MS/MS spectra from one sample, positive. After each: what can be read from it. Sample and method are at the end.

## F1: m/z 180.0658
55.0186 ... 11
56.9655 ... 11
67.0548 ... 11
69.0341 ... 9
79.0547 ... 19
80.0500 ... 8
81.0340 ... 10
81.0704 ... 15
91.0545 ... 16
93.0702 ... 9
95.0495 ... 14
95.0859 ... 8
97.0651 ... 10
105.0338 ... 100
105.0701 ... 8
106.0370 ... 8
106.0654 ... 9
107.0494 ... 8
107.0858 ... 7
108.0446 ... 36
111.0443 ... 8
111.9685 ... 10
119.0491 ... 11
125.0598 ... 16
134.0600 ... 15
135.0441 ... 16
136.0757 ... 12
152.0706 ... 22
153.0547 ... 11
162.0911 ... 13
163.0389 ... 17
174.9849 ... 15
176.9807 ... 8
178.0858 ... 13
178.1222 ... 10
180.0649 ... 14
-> Ion C9H10NO3+, likely [M+H]+ of C9H9NO3; structure open. (p = 0.71). RT = 1.8 min.
Peaks:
180.0649 precursor
163.0389 C9H7O3+ loss of NH3
153.0547 C8H9O3+ loss of HCN
152.0706 C8H10NO2+ loss of CO
136.0757 C8H10NO+ loss of CO2
135.0441 C8H7O2+ loss of CH3NO
134.0600 C8H8NO+ loss of CH2O2
125.0598 C7H9O2+ loss of C2HNO
119.0491 C8H7O+ loss of CH3NO2
111.0443 C6H7O2+ loss of C3H3NO
108.0446 C6H6NO+ loss of C3H4O2
107.0494 C7H7O+ loss of C2H3NO2
106.0654 C7H8N+ loss of C2H2O3
105.0701 C8H9+ loss of CHNO3
105.0338 C7H5O+ loss of C2H5NO2
97.0651 C6H9O+ loss of C3HNO2
95.0495 C6H7O+ loss of C3H3NO2
93.0702 C7H9+ loss of C2HNO3
91.0545 C7H7+ loss of C2H3NO3
81.0704 C6H9+ loss of C3HNO3
81.0340 C5H5O+ loss of C4H5NO2
80.0500 C5H6N+ loss of C4H4O3
79.0547 C6H7+ loss of C3H3NO3
69.0341 C4H5O+ loss of C5H5NO2
67.0548 C5H7+ loss of C4H3NO3
55.0186 C3H3O+ loss of C6H7NO2
Ranked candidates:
dopa, NC(Cc1ccc(O)c(O)c1)C(=O)O as [M+H-H2O]+ 0.08
Hippuric acid, O=C(O)CNC(=O)c1ccccc1 as [M+H]+ 0.03
not listed 0.89

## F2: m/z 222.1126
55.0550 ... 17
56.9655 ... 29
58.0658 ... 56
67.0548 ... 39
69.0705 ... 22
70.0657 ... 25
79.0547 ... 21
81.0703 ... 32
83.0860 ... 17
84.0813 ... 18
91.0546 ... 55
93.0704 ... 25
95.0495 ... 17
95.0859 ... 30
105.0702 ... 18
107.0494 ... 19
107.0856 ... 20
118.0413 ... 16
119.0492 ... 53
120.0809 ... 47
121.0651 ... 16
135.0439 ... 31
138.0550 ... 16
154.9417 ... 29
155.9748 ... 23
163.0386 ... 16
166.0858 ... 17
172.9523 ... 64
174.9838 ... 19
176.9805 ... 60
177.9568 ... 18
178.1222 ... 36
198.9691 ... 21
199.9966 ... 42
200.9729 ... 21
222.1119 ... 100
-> Ion C12H16NO3+, likely [M+H]+ of C12H15NO3; structure open. This scan alone may not settle the call. (p = 0.74). RT = 1.8 min.
Peaks:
222.1119 precursor
178.1222 C11H16NO+ loss of CO2
166.0858 C9H12NO2+ loss of C3H4O
163.0386 C9H7O3+ loss of C3H9N
138.0550 C7H8NO2+ loss of C5H8O
135.0439 C8H7O2+ loss of C4H9NO
121.0651 C8H9O+ loss of C4H7NO2
120.0809 C8H10N+ loss of C4H6O3
119.0492 C8H7O+ loss of C4H9NO2
118.0413 C8H6O+•
107.0856 C8H11+ loss of C4H5NO3
107.0494 C7H7O+ loss of C5H9NO2
105.0702 C8H9+ loss of C4H7NO3
95.0859 C7H11+ loss of C5H5NO3
95.0495 C6H7O+ loss of C6H9NO2
93.0704 C7H9+ loss of C5H7NO3
91.0546 C7H7+ loss of C5H9NO3
84.0813 C5H10N+ loss of C7H6O3
83.0860 C6H11+ loss of C6H5NO3
81.0703 C6H9+ loss of C6H7NO3
79.0547 C6H7+ loss of C6H9NO3
70.0657 C4H8N+ loss of C8H8O3
69.0705 C5H9+ loss of C7H7NO3
67.0548 C5H7+ loss of C7H9NO3
58.0658 C3H8N+ loss of C9H8O3
55.0550 C4H7+ loss of C8H9NO3
Ranked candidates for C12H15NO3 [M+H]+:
3-phenyl-2-(propanoylamino)propanoic acid, CCC(=O)NC(Cc1ccccc1)C(=O)O 0.20
not listed 0.80

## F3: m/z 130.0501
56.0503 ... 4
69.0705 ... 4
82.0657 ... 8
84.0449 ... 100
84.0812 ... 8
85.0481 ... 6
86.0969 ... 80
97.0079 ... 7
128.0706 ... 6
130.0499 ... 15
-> Likely Pyroglutamic acid, O=C1CCC(C(=O)O)N1 or a close isomer (C5H7NO3, [M+H]+). Likely class: Carboxylic acids and derivatives. (p = 0.78). RT = 1.8 min.
Peaks:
130.0499 precursor
84.0449 C4H6NO+ loss of CH2O2
56.0503 C3H6N+ loss of C2H2O3
Ranked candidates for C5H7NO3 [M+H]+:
Pyroglutamic acid, O=C1CCC(C(=O)O)N1 0.39
4-hydroxy-2,3-dihydro-1H-pyrrole-2-carboxylic acid, O=C(O)C1CC(O)=CN1 0.03
not listed 0.58

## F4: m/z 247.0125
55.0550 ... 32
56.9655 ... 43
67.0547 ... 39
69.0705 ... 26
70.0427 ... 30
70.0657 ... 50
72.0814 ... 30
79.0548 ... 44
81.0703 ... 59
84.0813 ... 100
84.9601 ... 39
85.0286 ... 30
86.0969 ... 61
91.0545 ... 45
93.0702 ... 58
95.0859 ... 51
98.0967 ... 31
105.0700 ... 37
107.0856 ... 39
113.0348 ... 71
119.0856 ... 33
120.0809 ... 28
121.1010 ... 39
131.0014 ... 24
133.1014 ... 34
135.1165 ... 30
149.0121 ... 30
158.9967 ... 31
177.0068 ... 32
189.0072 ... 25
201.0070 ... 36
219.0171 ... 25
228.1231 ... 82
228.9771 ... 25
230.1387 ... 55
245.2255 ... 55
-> Precursor loses CH2O2 to 201.0070, C6H10O5 to 84.9601. Fragments with one fitting formula: 113.0348 C4H5N2O2+, 85.0286 C4H5O2+, 67.0547 C5H7+, 55.0550 C4H7+. RT = 1.8 min

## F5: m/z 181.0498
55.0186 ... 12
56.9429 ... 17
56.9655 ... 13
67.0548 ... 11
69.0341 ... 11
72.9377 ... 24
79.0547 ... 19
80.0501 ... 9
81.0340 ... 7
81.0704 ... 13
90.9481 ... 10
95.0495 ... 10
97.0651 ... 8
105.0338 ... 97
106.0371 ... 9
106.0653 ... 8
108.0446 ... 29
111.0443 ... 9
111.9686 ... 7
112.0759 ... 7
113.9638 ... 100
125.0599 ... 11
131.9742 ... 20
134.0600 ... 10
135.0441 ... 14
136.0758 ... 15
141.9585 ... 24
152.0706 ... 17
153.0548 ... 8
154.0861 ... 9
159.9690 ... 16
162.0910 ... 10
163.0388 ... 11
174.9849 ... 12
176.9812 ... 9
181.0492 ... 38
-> Precursor loses H2O to 163.0388, CH2O2 to 135.0441, C3H2O3 to 95.0495. Fragments with one fitting formula: 125.0599 C7H9O2+, 111.0443 C6H7O2+, 108.0446 C6H6NO+, 95.0495 C6H7O+, 81.0340 C5H5O+, 79.0547 C6H7+, 69.0341 C4H5O+, 67.0548 C5H7+, 55.0186 C3H3O+. RT = 1.8 min

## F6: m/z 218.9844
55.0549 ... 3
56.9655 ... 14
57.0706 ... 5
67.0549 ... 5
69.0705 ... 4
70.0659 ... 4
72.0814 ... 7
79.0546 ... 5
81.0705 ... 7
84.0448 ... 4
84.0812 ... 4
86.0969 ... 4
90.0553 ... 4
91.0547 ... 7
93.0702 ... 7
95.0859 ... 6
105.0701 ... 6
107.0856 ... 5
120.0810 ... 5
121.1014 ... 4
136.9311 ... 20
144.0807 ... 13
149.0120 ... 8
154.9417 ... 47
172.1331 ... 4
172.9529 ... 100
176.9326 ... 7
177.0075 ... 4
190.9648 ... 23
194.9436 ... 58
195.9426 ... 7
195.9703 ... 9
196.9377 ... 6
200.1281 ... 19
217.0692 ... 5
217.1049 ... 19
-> No annotation. RT = 1.8 min

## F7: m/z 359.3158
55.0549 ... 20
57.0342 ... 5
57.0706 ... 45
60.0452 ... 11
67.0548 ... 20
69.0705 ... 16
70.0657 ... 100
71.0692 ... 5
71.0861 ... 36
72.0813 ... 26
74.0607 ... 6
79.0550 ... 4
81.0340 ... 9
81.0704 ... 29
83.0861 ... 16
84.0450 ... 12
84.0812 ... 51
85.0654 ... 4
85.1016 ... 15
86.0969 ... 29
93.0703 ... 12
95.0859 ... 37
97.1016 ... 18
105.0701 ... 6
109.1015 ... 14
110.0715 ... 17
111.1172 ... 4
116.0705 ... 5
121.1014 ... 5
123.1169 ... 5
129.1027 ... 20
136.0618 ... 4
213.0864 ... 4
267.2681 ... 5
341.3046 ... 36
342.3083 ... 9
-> Fragments with one fitting formula: 129.1027 C6H13N2O+, 121.1014 C9H13+, 110.0715 C5H8N3+, 109.1015 C8H13+, 105.0701 C8H9+, 97.1016 C7H13+, 95.0859 C7H11+, 93.0703 C7H9+, 86.0969 C5H12N+, 85.1016 C6H13+, 84.0812 C5H10N+, 84.0450 C4H6NO+, 83.0861 C6H11+, 81.0704 C6H9+, 81.0340 C5H5O+, 74.0607 C3H8NO+, 72.0813 C4H10N+, 71.0861 C5H11+, 70.0657 C4H8N+, 69.0705 C5H9+, 67.0548 C5H7+, 60.0452 C2H6NO+, 57.0706 C4H9+, 55.0549 C4H7+. Often a marker: 110.0715 (histidine immonium), 86.0969 (leucine or isoleucine immonium), 84.0812 (lysine or pipecolate immonium); isomers are possible. RT = 1.8 min

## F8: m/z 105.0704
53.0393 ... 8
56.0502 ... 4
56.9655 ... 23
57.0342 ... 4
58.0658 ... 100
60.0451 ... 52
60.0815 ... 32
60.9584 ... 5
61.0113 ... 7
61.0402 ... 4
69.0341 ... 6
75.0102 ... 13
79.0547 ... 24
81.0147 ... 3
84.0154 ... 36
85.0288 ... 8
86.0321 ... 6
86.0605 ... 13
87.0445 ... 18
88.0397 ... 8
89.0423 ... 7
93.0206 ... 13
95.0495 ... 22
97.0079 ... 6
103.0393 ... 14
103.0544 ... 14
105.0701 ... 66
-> Best ion formula, uncertain: C8H9+. May be an in-source fragment. Much of the strong signal is not assigned to this ion. RT = 1.9 min

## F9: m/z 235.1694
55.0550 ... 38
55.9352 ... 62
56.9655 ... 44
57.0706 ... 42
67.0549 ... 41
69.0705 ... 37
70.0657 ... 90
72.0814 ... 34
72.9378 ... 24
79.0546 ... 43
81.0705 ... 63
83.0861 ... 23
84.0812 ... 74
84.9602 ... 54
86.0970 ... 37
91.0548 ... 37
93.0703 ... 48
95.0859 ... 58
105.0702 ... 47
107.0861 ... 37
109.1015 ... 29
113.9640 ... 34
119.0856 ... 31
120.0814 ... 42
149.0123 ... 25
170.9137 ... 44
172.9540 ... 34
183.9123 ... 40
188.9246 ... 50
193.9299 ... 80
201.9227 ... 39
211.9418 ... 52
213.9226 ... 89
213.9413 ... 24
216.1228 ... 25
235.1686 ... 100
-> Fragments with one fitting formula: 119.0856 C9H11+, 109.1015 C8H13+, 107.0861 C8H11+, 105.0702 C8H9+, 95.0859 C7H11+, 93.0703 C7H9+, 91.0548 C7H7+, 86.0970 C5H12N+, 84.0812 C5H10N+, 83.0861 C6H11+, 81.0705 C6H9+, 79.0546 C6H7+, 72.0814 C4H10N+, 70.0657 C4H8N+, 69.0705 C5H9+, 67.0549 C5H7+, 57.0706 C4H9+, 55.0550 C4H7+. Often a marker: 91.0548 (benzyl or tropylium), 86.0970 (leucine or isoleucine immonium), 84.0812 (lysine or pipecolate immonium); isomers are possible. RT = 1.9 min

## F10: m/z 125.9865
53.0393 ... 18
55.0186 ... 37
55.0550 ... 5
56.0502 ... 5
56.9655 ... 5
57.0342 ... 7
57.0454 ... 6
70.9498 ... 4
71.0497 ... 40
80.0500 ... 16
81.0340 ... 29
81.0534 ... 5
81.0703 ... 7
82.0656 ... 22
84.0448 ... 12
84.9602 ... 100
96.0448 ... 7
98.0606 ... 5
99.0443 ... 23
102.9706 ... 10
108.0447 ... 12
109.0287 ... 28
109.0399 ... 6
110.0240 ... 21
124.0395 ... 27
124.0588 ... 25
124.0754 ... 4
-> Unassigned. RT = 1.9 min

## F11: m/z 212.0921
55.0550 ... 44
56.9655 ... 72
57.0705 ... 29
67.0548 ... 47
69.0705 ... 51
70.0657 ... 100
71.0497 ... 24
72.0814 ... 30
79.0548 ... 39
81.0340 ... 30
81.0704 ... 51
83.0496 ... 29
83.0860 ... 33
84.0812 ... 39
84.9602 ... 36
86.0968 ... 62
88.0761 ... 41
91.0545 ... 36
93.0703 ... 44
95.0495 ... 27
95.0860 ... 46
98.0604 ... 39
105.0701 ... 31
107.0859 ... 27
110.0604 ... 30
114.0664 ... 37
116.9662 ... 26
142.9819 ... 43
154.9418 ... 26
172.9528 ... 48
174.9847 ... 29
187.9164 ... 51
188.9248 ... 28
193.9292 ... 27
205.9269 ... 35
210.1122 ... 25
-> Best ion formula, uncertain: C10H14NO4+. (p = 0.59). RT = 1.9 min.
Peaks:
110.0604 C6H8NO+ loss of C4H6O3
107.0859 C8H11+ loss of C2H3NO4
105.0701 C8H9+ loss of C2H5NO4
98.0604 C5H8NO+ loss of C5H6O3
95.0860 C7H11+ loss of C3H3NO4
95.0495 C6H7O+ loss of C4H7NO3
93.0703 C7H9+ loss of C3H5NO4
91.0545 C7H7+ loss of C3H7NO4
88.0761 C4H10NO+ loss of C6H4O3
84.0812 C5H10N+ loss of C5H4O4
83.0860 C6H11+ loss of C4H3NO4
83.0496 C5H7O+ loss of C5H7NO3
81.0704 C6H9+ loss of C4H5NO4
81.0340 C5H5O+ loss of C5H9NO3
79.0548 C6H7+ loss of C4H7NO4
72.0814 C4H10N+ loss of C6H4O4
71.0497 C4H7O+ loss of C6H7NO3
70.0657 C4H8N+ loss of C6H6O4
69.0705 C5H9+ loss of C5H5NO4
67.0548 C5H7+ loss of C5H7NO4
57.0705 C4H9+ loss of C6H5NO4
55.0550 C4H7+ loss of C6H7NO4

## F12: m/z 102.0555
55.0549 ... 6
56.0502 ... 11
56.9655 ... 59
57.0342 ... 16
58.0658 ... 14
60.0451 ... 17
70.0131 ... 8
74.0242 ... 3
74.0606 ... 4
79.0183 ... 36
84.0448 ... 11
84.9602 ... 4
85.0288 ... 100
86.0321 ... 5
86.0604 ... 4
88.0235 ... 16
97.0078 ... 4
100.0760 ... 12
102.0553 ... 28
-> Ion C4H8NO2+, likely [M+H]+ of C4H7NO2; structure open. (p = 0.72). RT = 1.9 min.
Peaks:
102.0553 precursor
85.0288 C4H5O2+ loss of NH3
84.0448 C4H6NO+ loss of H2O
60.0451 C2H6NO+ loss of C2H2O
58.0658 C3H8N+ loss of CO2
57.0342 C3H5O+ loss of CH3NO
56.0502 C3H6N+ loss of CH2O2
Ranked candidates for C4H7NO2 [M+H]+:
Acetoacetamide, CC(=O)CC(N)=O 0.24
not listed 0.76

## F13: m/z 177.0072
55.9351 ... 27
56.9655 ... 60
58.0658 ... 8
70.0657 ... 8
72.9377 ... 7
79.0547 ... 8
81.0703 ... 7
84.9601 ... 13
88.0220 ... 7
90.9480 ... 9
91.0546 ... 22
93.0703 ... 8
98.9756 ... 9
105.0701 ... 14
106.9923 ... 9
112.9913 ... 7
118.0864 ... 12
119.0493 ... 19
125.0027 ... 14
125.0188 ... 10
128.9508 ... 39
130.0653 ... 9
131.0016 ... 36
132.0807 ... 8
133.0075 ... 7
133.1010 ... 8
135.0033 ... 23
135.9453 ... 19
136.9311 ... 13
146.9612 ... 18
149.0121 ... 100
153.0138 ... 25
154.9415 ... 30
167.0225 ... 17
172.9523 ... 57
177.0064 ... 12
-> Likely iron adduct ion: FeC2H9N4O2+. (p = 0.94). RT = 1.9 min

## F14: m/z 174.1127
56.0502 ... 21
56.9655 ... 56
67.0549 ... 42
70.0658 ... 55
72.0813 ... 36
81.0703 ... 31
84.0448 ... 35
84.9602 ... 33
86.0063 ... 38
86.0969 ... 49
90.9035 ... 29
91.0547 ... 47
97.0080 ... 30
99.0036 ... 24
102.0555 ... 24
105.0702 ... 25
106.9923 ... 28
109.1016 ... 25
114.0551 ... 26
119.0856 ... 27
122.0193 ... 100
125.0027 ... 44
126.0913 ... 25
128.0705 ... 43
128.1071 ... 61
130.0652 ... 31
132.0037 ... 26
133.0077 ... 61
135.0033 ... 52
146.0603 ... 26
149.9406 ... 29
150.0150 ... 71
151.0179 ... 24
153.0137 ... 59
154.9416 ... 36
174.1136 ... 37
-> Best ion formula, uncertain: C8H16NO3+. This scan alone may not settle the call. RT = 1.9 min

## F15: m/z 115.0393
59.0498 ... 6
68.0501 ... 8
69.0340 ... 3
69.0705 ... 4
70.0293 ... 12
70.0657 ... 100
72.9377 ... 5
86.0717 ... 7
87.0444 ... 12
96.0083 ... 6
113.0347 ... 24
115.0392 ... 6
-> Precursor loses CO to 87.0444. Fragments with one fitting formula: 87.0444 C4H7O2+, 70.0293 C3H4NO+, 59.0498 C3H7O+. RT = 1.9 min

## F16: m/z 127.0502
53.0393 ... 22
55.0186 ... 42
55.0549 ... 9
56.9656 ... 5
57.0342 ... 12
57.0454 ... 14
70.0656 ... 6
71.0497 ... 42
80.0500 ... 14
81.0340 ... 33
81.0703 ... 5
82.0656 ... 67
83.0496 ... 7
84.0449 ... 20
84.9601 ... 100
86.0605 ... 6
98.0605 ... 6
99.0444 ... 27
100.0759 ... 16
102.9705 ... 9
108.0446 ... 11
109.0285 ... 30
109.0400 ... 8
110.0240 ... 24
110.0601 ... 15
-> Ion C5H7N2O2+, likely [M+H]+ of C5H6N2O2; structure open. RT = 1.9 min

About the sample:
Organism or sample type: Mus musculus
Acquired on: Q Exactive Plus
Sample metadata: method: C8 column, positive mode, Q Exactive Plus; material: oesophagus; time: 17 days after infection; strain: C3H/HeJ; treatment: infected, vehicle (water); health: acute Chagas disease
Study: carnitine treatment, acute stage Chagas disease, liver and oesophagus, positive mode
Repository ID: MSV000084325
